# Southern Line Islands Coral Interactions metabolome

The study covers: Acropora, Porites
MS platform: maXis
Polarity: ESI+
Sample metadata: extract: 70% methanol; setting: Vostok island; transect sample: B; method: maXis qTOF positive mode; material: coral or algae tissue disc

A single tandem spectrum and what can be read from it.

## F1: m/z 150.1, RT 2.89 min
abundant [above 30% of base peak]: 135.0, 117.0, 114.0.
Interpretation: Tentative composition C8H8NO2+.
